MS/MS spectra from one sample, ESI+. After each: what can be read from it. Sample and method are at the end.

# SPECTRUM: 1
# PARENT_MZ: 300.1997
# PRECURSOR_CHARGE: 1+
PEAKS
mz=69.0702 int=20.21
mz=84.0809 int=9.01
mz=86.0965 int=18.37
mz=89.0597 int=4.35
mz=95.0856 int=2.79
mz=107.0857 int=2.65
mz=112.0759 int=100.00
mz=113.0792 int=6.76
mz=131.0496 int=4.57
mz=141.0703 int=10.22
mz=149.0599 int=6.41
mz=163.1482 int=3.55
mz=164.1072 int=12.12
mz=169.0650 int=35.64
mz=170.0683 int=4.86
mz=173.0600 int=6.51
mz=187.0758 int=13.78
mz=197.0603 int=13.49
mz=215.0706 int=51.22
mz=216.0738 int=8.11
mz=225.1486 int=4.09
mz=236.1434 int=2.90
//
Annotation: Best ion formula, uncertain: C16H30NO2S+. A better scan would help confirm this. (p = 0.89). Retention 255 s.
Annotated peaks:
  m/z 164.1072 C10H14NO+
  m/z 149.0599 C9H9O2+
  m/z 141.0703 C11H9+
  m/z 131.0496 C9H7O+
  m/z 112.0759 C6H10NO+
  m/z 86.0965 C5H12N+
  m/z 84.0809 C5H10N+
  m/z 69.0702 C5H9+

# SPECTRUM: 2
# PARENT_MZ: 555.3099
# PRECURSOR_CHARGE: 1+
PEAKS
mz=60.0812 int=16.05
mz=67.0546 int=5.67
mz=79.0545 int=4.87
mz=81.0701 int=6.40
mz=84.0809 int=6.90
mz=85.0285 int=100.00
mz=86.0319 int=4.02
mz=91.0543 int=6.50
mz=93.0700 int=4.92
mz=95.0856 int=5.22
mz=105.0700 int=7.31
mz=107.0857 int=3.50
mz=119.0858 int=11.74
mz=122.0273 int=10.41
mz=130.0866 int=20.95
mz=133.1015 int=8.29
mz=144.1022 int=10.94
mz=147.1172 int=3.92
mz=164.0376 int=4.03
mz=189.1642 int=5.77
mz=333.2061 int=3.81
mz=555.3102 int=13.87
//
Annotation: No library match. Candidate ion formulas, none certain: C28H47N2O7S+ (97% of fragment height). If C28H47N2O7S+: fragment formulas: 189.1642 C14H21+, 164.0376 C5H10NO3S+, 144.1022 C7H14NO2+, 133.1015 C10H13+, 130.0866 C6H12NO2+, 122.0273 C3H8NO2S+, 119.0858 C9H11+, 105.0700 C8H9+, 95.0856 C7H11+, 93.0700 C7H9+, 91.0543 C7H7+, 85.0285 C4H5O2+, 84.0809 C5H10N+, 81.0701 C6H9+, 79.0545 C6H7+, 67.0546 C5H7+, 60.0812 C3H10N+. Retention 257 s.

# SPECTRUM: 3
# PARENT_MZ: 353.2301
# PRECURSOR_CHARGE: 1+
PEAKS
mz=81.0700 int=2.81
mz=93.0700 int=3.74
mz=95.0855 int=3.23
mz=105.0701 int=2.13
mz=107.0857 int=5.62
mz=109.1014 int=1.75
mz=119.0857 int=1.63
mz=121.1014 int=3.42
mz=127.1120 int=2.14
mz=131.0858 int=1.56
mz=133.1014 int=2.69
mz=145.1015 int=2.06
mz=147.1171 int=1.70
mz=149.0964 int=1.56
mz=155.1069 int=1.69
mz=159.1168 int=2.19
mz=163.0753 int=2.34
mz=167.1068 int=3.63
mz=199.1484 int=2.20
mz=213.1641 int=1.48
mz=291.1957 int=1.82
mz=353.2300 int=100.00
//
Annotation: Tentatively the lipid FA 18:1;O3 (C18H34O5, [M+Na]+). A better scan would help confirm this. (p = 0.55). Retention 267 s.
Annotated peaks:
  m/z 353.2300 precursor
  m/z 213.1641 C16H21+
  m/z 199.1484 C15H19+
  m/z 167.1068 C10H15O2+
  m/z 163.0753 C10H11O2+
  m/z 159.1168 C12H15+
  m/z 155.1069 C9H15O2+
  m/z 149.0964 C10H13O+
  m/z 147.1171 C11H15+
  m/z 145.1015 C11H13+
  m/z 133.1014 C10H13+
  m/z 131.0858 C10H11+
  m/z 127.1120 C8H15O+
  m/z 121.1014 C9H13+
  m/z 119.0857 C9H11+
  m/z 109.1014 C8H13+
  m/z 107.0857 C8H11+
  m/z 105.0701 C8H9+
  m/z 95.0855 C7H11+
  m/z 93.0700 C7H9+
  m/z 81.0700 C6H9+

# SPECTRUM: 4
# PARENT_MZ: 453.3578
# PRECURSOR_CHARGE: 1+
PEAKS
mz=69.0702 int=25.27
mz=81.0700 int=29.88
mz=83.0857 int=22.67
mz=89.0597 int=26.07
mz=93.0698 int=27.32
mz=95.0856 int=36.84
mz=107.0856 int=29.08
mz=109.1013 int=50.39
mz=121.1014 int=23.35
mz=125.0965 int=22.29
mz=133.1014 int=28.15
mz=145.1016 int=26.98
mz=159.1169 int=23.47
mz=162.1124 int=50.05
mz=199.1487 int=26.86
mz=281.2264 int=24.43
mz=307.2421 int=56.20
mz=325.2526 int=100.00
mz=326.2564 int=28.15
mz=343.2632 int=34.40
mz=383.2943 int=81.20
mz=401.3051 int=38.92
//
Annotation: Ion formula C27H49O5+; adduct and structure open. Class: Steroids and steroid derivatives. (p = 0.94). Retention 264 s.
Annotated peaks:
  m/z 401.3051 C26H41O3+
  m/z 383.2943 C26H39O2+
  m/z 199.1487 C15H19+
  m/z 159.1169 C12H15+
  m/z 145.1016 C11H13+
  m/z 133.1014 C10H13+
  m/z 125.0965 C8H13O+
  m/z 121.1014 C9H13+
  m/z 109.1013 C8H13+
  m/z 107.0856 C8H11+
  m/z 95.0856 C7H11+
  m/z 93.0698 C7H9+
  m/z 83.0857 C6H11+
  m/z 81.0700 C6H9+
  m/z 69.0702 C5H9+

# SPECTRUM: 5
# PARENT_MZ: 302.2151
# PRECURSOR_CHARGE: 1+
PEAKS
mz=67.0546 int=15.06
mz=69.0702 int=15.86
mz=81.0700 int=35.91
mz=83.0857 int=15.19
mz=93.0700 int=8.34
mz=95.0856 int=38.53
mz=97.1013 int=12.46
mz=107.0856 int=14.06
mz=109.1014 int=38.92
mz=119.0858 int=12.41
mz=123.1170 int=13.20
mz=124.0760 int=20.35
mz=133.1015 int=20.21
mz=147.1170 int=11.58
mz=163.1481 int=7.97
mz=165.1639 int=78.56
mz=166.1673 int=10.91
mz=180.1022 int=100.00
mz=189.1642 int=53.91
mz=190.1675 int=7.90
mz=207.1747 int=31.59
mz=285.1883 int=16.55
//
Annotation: Best ion formula, uncertain: C16H32NO2S+. A better scan would help confirm this. (p = 0.79). Retention 267 s.
Annotated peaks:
  m/z 285.1883 C16H29O2S+
  m/z 207.1747 C14H23O+
  m/z 189.1642 C14H21+
  m/z 165.1639 C12H21+
  m/z 163.1481 C12H19+
  m/z 147.1170 C11H15+
  m/z 133.1015 C10H13+
  m/z 124.0760 C7H10NO+
  m/z 123.1170 C9H15+
  m/z 119.0858 C9H11+
  m/z 109.1014 C8H13+
  m/z 107.0856 C8H11+
  m/z 97.1013 C7H13+
  m/z 95.0856 C7H11+
  m/z 93.0700 C7H9+
  m/z 83.0857 C6H11+
  m/z 81.0700 C6H9+
  m/z 69.0702 C5H9+
  m/z 67.0546 C5H7+

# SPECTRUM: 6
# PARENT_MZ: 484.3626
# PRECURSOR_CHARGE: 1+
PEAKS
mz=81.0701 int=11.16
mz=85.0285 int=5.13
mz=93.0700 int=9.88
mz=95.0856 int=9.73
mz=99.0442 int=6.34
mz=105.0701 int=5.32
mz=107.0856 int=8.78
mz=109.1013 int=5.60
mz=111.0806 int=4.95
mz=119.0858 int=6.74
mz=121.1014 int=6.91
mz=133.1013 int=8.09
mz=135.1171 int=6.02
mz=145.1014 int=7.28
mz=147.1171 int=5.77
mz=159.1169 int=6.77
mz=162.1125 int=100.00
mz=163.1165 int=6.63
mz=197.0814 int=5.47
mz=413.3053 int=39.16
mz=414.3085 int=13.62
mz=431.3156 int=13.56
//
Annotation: Best ion formula, uncertain: C27H50NO6+. Class: Steroids and steroid derivatives. (p = 0.83). Retention 266 s.
Annotated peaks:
  m/z 431.3156 C27H43O4+
  m/z 413.3053 C27H41O3+
  m/z 197.0814 C10H13O4+
  m/z 162.1125 C7H16NO3+
  m/z 159.1169 C12H15+
  m/z 147.1171 C11H15+
  m/z 145.1014 C11H13+
  m/z 135.1171 C10H15+
  m/z 133.1013 C10H13+
  m/z 121.1014 C9H13+
  m/z 119.0858 C9H11+
  m/z 111.0806 C7H11O+
  m/z 109.1013 C8H13+
  m/z 107.0856 C8H11+
  m/z 105.0701 C8H9+
  m/z 99.0442 C5H7O2+
  m/z 95.0856 C7H11+
  m/z 93.0700 C7H9+
  m/z 85.0285 C4H5O2+
  m/z 81.0701 C6H9+

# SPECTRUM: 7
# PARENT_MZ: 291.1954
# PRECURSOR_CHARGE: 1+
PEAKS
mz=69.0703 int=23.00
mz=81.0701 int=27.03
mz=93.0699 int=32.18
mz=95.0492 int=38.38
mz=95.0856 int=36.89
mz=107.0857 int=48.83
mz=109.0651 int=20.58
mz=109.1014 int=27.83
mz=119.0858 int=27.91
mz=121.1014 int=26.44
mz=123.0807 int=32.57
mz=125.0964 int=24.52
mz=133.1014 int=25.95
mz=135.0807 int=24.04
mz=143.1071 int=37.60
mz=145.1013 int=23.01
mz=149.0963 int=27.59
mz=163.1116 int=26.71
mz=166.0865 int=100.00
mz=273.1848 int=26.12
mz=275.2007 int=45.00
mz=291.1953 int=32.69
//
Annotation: Ion formula C18H27O3+; adduct and structure open. (p = 1.00). Retention 268 s.
Annotated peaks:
  m/z 291.1953 precursor
  m/z 273.1848 C18H25O2+
  m/z 163.1116 C11H15O+
  m/z 149.0963 C10H13O+
  m/z 145.1013 C11H13+
  m/z 143.1071 C8H15O2+
  m/z 135.0807 C9H11O+
  m/z 133.1014 C10H13+
  m/z 125.0964 C8H13O+
  m/z 123.0807 C8H11O+
  m/z 121.1014 C9H13+
  m/z 119.0858 C9H11+
  m/z 109.1014 C8H13+
  m/z 109.0651 C7H9O+
  m/z 107.0857 C8H11+
  m/z 95.0856 C7H11+
  m/z 95.0492 C6H7O+
  m/z 93.0699 C7H9+
  m/z 81.0701 C6H9+
  m/z 69.0703 C5H9+

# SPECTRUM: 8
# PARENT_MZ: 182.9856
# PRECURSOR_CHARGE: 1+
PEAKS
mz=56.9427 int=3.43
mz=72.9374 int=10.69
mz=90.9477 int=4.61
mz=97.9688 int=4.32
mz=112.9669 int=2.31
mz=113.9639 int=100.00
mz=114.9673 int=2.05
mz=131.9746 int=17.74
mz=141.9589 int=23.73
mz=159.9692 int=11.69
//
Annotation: Reads as inorganic or metal-containing ion. (p = 0.80). Retention 262 s.

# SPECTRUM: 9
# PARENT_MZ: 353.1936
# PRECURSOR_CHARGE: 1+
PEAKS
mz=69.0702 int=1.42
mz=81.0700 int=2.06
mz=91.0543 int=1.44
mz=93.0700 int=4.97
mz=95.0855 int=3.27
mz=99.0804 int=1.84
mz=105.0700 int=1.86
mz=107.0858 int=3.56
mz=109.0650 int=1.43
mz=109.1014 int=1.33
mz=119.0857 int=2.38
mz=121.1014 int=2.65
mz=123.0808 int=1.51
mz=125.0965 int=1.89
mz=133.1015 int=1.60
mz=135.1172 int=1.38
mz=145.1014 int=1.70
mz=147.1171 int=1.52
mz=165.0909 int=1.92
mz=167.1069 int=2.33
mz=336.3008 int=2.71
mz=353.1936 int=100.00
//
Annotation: Ion C17H30NaO6+, likely [M+Na]+ of C17H30O6; structure open. This ion alone may not settle the call. (p = 0.78). Retention 264 s.
Annotated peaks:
  m/z 353.1936 precursor
  m/z 167.1069 C10H15O2+
  m/z 165.0909 C10H13O2+
  m/z 147.1171 C11H15+
  m/z 145.1014 C11H13+
  m/z 135.1172 C10H15+
  m/z 133.1015 C10H13+
  m/z 125.0965 C8H13O+
  m/z 123.0808 C8H11O+
  m/z 121.1014 C9H13+
  m/z 119.0857 C9H11+
  m/z 109.1014 C8H13+
  m/z 109.0650 C7H9O+
  m/z 107.0858 C8H11+
  m/z 105.0700 C8H9+
  m/z 99.0804 C6H11O+
  m/z 95.0855 C7H11+
  m/z 93.0700 C7H9+
  m/z 91.0543 C7H7+
  m/z 81.0700 C6H9+
  m/z 69.0702 C5H9+

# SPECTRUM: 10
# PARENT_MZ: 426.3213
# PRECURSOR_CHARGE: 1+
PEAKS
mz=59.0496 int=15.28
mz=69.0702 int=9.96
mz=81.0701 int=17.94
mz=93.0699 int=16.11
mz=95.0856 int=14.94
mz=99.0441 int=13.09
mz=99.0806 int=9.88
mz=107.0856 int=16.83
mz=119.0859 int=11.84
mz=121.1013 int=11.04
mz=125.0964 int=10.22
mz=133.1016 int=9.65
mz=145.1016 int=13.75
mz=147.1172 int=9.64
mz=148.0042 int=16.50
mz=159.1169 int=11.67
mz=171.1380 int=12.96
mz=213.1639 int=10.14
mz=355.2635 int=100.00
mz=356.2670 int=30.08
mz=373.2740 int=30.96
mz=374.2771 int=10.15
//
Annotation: Ion C24H44NO5+, likely [M+NH4]+ of C24H40O5; structure open. Class: Steroids and steroid derivatives. (p = 0.98). Retention 269 s.
Ranked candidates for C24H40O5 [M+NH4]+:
  avicholic acid, CC(CCC(=O)O)C1C(O)CC2C3C(O)CC4CC(O)CCC4(C)C3CCC21C: 7%
  CC(CCC(=O)O)C1CC(O)C2C3CCC4CC(O)CCC4(C)C3C(O)CC12C: 6%
  CC(CCC(=O)O)C1CCC2C3C(CCC12C)C1(C)CCC(O)CC1CC3(O)O: 5%
  CC(CCC(=O)O)C1C(O)CC2C3C(O)CC4CCCCC4(C)C3CC(O)C21C: 5%
  CC(CCC(=O)O)C1CCC2C3C(O)CC4CC(O)CCC4(C)C3C(O)CC12C: 5%
  not listed: 72%
Annotated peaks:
  m/z 373.2740 C24H37O3+
  m/z 355.2635 C24H35O2+
  m/z 213.1639 C16H21+
  m/z 171.1380 C10H19O2+
  m/z 159.1169 C12H15+
  m/z 147.1172 C11H15+
  m/z 145.1016 C11H13+
  m/z 133.1016 C10H13+
  m/z 125.0964 C8H13O+
  m/z 121.1013 C9H13+
  m/z 119.0859 C9H11+
  m/z 107.0856 C8H11+
  m/z 99.0806 C6H11O+
  m/z 99.0441 C5H7O2+
  m/z 95.0856 C7H11+
  m/z 93.0699 C7H9+
  m/z 81.0701 C6H9+
  m/z 69.0702 C5H9+
  m/z 59.0496 C3H7O+

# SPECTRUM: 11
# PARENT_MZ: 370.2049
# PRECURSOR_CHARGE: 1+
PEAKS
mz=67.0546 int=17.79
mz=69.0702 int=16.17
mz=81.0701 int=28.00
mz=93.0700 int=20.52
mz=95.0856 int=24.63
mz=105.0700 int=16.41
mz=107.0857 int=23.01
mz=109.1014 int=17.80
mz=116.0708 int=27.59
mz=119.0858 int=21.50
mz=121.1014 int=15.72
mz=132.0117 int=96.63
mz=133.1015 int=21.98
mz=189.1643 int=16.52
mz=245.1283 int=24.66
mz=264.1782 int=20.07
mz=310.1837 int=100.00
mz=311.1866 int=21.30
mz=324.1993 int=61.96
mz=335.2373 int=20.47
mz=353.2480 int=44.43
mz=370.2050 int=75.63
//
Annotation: Ion C19H32NO4S+, likely [M+H]+ of C19H31NO4S; structure open. Class: Carboxylic acids and derivatives. (p = 0.84). Retention 256 s.
Annotated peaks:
  m/z 370.2050 precursor
  m/z 324.1993 C18H30NO2S+
  m/z 310.1837 C17H28NO2S+
  m/z 264.1782 C16H26NS+
  m/z 189.1643 C14H21+
  m/z 133.1015 C10H13+
  m/z 132.0117 C4H6NO2S+
  m/z 121.1014 C9H13+
  m/z 119.0858 C9H11+
  m/z 116.0708 C5H10NO2+
  m/z 109.1014 C8H13+
  m/z 107.0857 C8H11+
  m/z 105.0700 C8H9+
  m/z 95.0856 C7H11+
  m/z 93.0700 C7H9+
  m/z 81.0701 C6H9+
  m/z 69.0702 C5H9+
  m/z 67.0546 C5H7+

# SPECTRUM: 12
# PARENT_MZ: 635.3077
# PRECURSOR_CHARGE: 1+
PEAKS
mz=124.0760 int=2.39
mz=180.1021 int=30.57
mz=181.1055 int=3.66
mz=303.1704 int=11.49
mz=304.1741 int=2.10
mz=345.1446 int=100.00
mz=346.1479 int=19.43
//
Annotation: Ion C34H43N4O8+, likely [M+H]+ of C34H42N4O8; structure open. (p = 0.87). Retention 253 s.
Annotated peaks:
  m/z 345.1446 C18H21N2O5+
  m/z 303.1704 C17H23N2O3+
  m/z 180.1021 C10H14NO2+

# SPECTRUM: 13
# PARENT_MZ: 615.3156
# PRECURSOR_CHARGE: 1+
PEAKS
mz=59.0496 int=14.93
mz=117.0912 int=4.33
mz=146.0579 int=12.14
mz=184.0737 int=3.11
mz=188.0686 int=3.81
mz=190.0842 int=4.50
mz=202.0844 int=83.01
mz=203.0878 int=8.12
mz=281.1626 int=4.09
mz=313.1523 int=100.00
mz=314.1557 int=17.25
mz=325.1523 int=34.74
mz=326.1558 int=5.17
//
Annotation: Likely Urobilinogen, CCC1=C(C)C(Cc2[nH]c(Cc3[nH]c(CC4NC(=O)C(C)=C4CC)c(C)c3CCC(=O)O)c(CCC(=O)O)c2C)NC1=O (C33H44N4O6, [M+Na]+). Class: Tetrapyrroles and derivatives. (p = 0.73). Retention 265 s.
Ranked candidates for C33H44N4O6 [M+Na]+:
  Urobilinogen, CCC1=C(C)C(Cc2[nH]c(Cc3[nH]c(CC4NC(=O)C(C)=C4CC)c(C)c3CCC(=O)O)c(CCC(=O)O)c2C)NC1=O: 73%
  CCC1=C(C)C(Cc2[nH]c(Cc3[nH]c(CC4NC(=O)C(CC)=C4C)c(C)c3CCC(=O)O)c(CCC(=O)O)c2C)NC1=O: 8%
  not listed: 19%
Annotated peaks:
  m/z 325.1523 C17H22N2NaO3+
  m/z 313.1523 C16H22N2NaO3+
  m/z 281.1626 C16H22N2NaO+
  m/z 202.0844 C10H13NNaO2+
  m/z 190.0842 C9H13NNaO2+
  m/z 146.0579 C7H9NNaO+
  m/z 117.0912 C6H13O2+
  m/z 59.0496 C3H7O+

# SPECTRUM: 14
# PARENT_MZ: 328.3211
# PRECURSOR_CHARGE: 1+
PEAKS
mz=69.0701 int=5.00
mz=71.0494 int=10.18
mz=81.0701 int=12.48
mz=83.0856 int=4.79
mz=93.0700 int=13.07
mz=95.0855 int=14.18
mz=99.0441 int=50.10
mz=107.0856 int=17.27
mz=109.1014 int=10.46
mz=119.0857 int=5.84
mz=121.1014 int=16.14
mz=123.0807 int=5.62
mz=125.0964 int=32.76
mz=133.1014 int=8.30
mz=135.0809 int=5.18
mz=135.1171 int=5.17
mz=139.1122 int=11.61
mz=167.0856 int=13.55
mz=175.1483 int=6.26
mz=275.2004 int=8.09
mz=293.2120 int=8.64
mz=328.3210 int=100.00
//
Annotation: Best ion formula, uncertain: C20H42NO2+. (p = 0.63). Retention 268 s.
Annotated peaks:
  m/z 328.3210 precursor
  m/z 175.1483 C13H19+
  m/z 139.1122 C9H15O+
  m/z 135.1171 C10H15+
  m/z 133.1014 C10H13+
  m/z 125.0964 C8H13O+
  m/z 123.0807 C8H11O+
  m/z 121.1014 C9H13+
  m/z 119.0857 C9H11+
  m/z 109.1014 C8H13+
  m/z 107.0856 C8H11+
  m/z 99.0441 C5H7O2+
  m/z 95.0855 C7H11+
  m/z 93.0700 C7H9+
  m/z 83.0856 C6H11+
  m/z 81.0701 C6H9+
  m/z 71.0494 C4H7O+
  m/z 69.0701 C5H9+

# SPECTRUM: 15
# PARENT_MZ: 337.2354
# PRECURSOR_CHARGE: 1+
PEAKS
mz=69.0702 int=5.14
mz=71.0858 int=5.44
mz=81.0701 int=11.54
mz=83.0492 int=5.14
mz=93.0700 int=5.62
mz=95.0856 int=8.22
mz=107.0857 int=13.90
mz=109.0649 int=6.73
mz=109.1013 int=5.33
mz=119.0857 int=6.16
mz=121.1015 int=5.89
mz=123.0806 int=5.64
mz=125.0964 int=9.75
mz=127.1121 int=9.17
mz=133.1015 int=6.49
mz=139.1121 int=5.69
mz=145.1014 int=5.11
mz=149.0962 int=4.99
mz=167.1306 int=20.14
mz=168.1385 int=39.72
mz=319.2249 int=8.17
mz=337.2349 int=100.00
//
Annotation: Best ion formula, uncertain: C18H34NaO4+. (p = 0.56). Retention 266 s.
Annotated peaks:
  m/z 337.2349 precursor
  m/z 319.2249 C18H32NaO3+
  m/z 149.0962 C10H13O+
  m/z 145.1014 C11H13+
  m/z 139.1121 C9H15O+
  m/z 133.1015 C10H13+
  m/z 127.1121 C8H15O+
  m/z 125.0964 C8H13O+
  m/z 123.0806 C8H11O+
  m/z 121.1015 C9H13+
  m/z 119.0857 C9H11+
  m/z 109.1013 C8H13+
  m/z 109.0649 C7H9O+
  m/z 107.0857 C8H11+
  m/z 95.0856 C7H11+
  m/z 93.0700 C7H9+
  m/z 83.0492 C5H7O+
  m/z 81.0701 C6H9+
  m/z 71.0858 C5H11+
  m/z 69.0702 C5H9+

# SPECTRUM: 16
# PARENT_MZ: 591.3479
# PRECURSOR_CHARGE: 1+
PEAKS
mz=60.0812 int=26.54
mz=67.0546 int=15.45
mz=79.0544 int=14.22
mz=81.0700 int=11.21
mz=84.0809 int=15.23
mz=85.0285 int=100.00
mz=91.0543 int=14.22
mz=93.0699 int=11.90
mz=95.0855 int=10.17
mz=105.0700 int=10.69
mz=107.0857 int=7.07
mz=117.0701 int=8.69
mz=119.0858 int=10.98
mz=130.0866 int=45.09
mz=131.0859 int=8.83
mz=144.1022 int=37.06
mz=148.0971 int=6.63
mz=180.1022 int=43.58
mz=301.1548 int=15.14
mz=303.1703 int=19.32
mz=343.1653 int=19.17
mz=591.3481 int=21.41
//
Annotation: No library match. Candidate ion formulas, none certain: C28H51N2O11+ (95% of fragment height). Small ions: 148.0971 C6H14NO3+, 144.1022 C7H14NO2+, 131.0859 C10H11+, 130.0866 C6H12NO2+, 119.0858 C9H11+, 117.0701 C9H9+, 107.0857 C8H11+, 105.0700 C8H9+, 95.0855 C7H11+, 93.0699 C7H9+, 91.0543 C7H7+, 85.0285 C4H5O2+, 84.0809 C5H10N+, 81.0700 C6H9+, 79.0544 C6H7+, 67.0546 C5H7+, 60.0812 C3H10N+. Commonly read as 85.0285 (the acylcarnitine marker), 84.0809 (lysine or pipecolate immonium), though other structures fit. Retention 261 s.

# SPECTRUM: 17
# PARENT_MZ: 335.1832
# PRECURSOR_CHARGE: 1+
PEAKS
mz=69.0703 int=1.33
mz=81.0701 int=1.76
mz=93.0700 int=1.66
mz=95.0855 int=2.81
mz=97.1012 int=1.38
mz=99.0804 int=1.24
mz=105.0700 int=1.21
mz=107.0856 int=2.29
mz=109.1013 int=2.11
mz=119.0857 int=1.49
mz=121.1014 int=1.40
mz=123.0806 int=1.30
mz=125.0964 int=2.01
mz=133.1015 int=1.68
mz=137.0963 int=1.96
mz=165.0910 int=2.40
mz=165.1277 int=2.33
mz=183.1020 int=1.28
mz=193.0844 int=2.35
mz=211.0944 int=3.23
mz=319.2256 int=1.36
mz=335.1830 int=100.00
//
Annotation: Best ion formula, uncertain: C17H28NaO5+. (p = 0.84). Retention 263 s.
Annotated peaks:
  m/z 335.1830 precursor
  m/z 211.0944 C9H16NaO4+
  m/z 193.0844 C9H14NaO3+
  m/z 183.1020 C10H15O3+
  m/z 165.1277 C11H17O+
  m/z 165.0910 C10H13O2+
  m/z 137.0963 C9H13O+
  m/z 133.1015 C10H13+
  m/z 125.0964 C8H13O+
  m/z 123.0806 C8H11O+
  m/z 121.1014 C9H13+
  m/z 119.0857 C9H11+
  m/z 109.1013 C8H13+
  m/z 107.0856 C8H11+
  m/z 105.0700 C8H9+
  m/z 99.0804 C6H11O+
  m/z 97.1012 C7H13+
  m/z 95.0855 C7H11+
  m/z 93.0700 C7H9+
  m/z 81.0701 C6H9+
  m/z 69.0703 C5H9+

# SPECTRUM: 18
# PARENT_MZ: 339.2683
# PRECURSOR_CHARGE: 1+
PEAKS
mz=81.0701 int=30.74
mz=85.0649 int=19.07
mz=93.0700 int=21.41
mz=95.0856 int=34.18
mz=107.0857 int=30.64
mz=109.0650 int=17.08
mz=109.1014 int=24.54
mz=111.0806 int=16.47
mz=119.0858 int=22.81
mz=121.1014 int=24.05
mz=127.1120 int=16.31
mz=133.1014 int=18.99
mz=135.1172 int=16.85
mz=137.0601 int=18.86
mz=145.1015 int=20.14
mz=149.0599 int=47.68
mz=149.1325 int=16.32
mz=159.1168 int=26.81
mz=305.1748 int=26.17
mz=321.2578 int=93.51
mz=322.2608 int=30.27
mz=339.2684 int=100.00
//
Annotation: Best ion formula, uncertain: C24H35O+. (p = 0.57). Retention 254 s.
Annotated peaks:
  m/z 339.2684 precursor
  m/z 321.2578 C24H33+
  m/z 159.1168 C12H15+
  m/z 149.1325 C11H17+
  m/z 145.1015 C11H13+
  m/z 135.1172 C10H15+
  m/z 133.1014 C10H13+
  m/z 127.1120 C8H15O+
  m/z 121.1014 C9H13+
  m/z 119.0858 C9H11+
  m/z 111.0806 C7H11O+
  m/z 109.1014 C8H13+
  m/z 109.0650 C7H9O+
  m/z 107.0857 C8H11+
  m/z 95.0856 C7H11+
  m/z 93.0700 C7H9+
  m/z 85.0649 C5H9O+
  m/z 81.0701 C6H9+

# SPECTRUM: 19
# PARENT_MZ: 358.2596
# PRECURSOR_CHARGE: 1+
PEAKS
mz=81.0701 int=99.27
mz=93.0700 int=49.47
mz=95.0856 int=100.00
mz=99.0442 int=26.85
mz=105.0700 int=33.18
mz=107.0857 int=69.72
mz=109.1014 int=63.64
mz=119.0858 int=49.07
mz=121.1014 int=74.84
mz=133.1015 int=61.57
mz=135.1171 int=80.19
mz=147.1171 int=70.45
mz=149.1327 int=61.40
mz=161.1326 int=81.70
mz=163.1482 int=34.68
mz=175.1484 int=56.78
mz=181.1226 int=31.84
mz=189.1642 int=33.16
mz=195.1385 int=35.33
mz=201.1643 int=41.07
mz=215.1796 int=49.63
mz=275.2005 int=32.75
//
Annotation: Ion C19H36NO5+, likely [M+NH4]+ of C19H32O5; structure open. A better scan would help confirm this. (p = 0.91). Retention 263 s.
Ranked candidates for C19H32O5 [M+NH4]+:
  COC(=O)CCCCCCCCCCC1(OC)OC(=O)C(C)=C1C: 34%
  not listed: 66%
Annotated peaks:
  m/z 275.2005 C18H27O2+
  m/z 215.1796 C16H23+
  m/z 195.1385 C12H19O2+
  m/z 189.1642 C14H21+
  m/z 181.1226 C11H17O2+
  m/z 175.1484 C13H19+
  m/z 163.1482 C12H19+
  m/z 161.1326 C12H17+
  m/z 149.1327 C11H17+
  m/z 147.1171 C11H15+
  m/z 135.1171 C10H15+
  m/z 133.1015 C10H13+
  m/z 121.1014 C9H13+
  m/z 119.0858 C9H11+
  m/z 109.1014 C8H13+
  m/z 107.0857 C8H11+
  m/z 105.0700 C8H9+
  m/z 99.0442 C5H7O2+
  m/z 95.0856 C7H11+
  m/z 93.0700 C7H9+
  m/z 81.0701 C6H9+

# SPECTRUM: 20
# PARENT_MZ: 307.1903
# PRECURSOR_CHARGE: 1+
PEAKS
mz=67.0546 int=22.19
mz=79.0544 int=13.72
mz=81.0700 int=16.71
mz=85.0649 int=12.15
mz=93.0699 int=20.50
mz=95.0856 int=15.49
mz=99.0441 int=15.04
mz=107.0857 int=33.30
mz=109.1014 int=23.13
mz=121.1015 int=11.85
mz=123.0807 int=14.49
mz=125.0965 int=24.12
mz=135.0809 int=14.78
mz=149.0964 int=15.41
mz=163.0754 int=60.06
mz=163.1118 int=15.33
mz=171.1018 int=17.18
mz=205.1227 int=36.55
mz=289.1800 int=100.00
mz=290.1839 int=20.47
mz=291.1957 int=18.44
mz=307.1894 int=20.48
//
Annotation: Tentatively the lipid FA 18:5;O2 (C18H26O4, [M+H]+). (p = 0.67). Retention 264 s.
Annotated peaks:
  m/z 307.1894 precursor
  m/z 289.1800 C18H25O3+
  m/z 205.1227 C13H17O2+
  m/z 171.1018 C9H15O3+
  m/z 163.1118 C11H15O+
  m/z 163.0754 C10H11O2+
  m/z 149.0964 C10H13O+
  m/z 135.0809 C9H11O+
  m/z 125.0965 C8H13O+
  m/z 123.0807 C8H11O+
  m/z 121.1015 C9H13+
  m/z 109.1014 C8H13+
  m/z 107.0857 C8H11+
  m/z 99.0441 C5H7O2+
  m/z 95.0856 C7H11+
  m/z 93.0699 C7H9+
  m/z 85.0649 C5H9O+
  m/z 81.0700 C6H9+
  m/z 79.0544 C6H7+
  m/z 67.0546 C5H7+

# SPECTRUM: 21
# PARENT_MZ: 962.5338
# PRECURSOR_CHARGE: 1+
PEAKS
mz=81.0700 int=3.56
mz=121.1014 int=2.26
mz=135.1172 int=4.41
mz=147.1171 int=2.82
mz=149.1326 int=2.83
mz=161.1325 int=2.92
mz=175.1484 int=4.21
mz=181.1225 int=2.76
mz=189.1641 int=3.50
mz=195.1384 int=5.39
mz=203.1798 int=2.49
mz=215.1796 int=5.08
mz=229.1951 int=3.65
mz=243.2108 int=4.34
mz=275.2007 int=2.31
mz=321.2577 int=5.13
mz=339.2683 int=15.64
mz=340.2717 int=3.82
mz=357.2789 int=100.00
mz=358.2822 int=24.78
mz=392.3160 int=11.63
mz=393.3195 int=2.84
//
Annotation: Likely CC(CCC(=O)O)C1CCC2C3CCC4CC(OS(=O)(=O)O)CCC4(C)C3CC(O)C12C or a close isomer (C24H40O7S, [2M+NH4]+). Class: Steroids and steroid derivatives. This ion alone may not settle the call. (p = 0.78). Retention 253 s.
Annotated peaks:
  m/z 392.3160 C24H42NO3+
  m/z 357.2789 C24H37O2+
  m/z 339.2683 C24H35O+
  m/z 321.2577 C24H33+
  m/z 243.2108 C18H27+
  m/z 215.1796 C16H23+
  m/z 195.1384 C12H19O2+
  m/z 175.1484 C13H19+
  m/z 135.1172 C10H15+

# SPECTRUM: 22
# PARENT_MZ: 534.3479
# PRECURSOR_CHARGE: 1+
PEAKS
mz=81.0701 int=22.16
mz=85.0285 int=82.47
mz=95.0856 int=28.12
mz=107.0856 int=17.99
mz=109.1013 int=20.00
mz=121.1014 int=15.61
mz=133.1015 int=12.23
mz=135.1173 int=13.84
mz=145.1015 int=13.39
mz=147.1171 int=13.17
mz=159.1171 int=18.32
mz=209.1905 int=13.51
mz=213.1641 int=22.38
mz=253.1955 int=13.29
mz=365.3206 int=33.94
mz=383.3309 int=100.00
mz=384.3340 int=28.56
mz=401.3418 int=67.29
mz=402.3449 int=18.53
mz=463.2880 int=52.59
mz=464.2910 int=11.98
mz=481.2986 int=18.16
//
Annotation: Ion C27H52NO7S+, likely [M+NH4]+ of C27H48O7S; structure open. Class: Steroids and steroid derivatives. (p = 0.95). Retention 269 s.
Ranked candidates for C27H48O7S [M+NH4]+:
  CC(CCCC(C)C1CCC2C3C(O)CC4CC(O)CCC4(C)C3CC(O)C12C)COS(=O)(=O)O (in silico): 13%
  not listed: 87%
Annotated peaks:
  m/z 481.2986 C27H45O5S+
  m/z 463.2880 C27H43O4S+
  m/z 253.1955 C19H25+
  m/z 213.1641 C16H21+
  m/z 209.1905 C14H25O+
  m/z 159.1171 C12H15+
  m/z 147.1171 C11H15+
  m/z 145.1015 C11H13+
  m/z 135.1173 C10H15+
  m/z 133.1015 C10H13+
  m/z 121.1014 C9H13+
  m/z 109.1013 C8H13+
  m/z 107.0856 C8H11+
  m/z 95.0856 C7H11+
  m/z 85.0285 C4H5O2+
  m/z 81.0701 C6H9+

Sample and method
Organism or sample type: Homo sapiens
Mass spectrometer: Q Exactive
Study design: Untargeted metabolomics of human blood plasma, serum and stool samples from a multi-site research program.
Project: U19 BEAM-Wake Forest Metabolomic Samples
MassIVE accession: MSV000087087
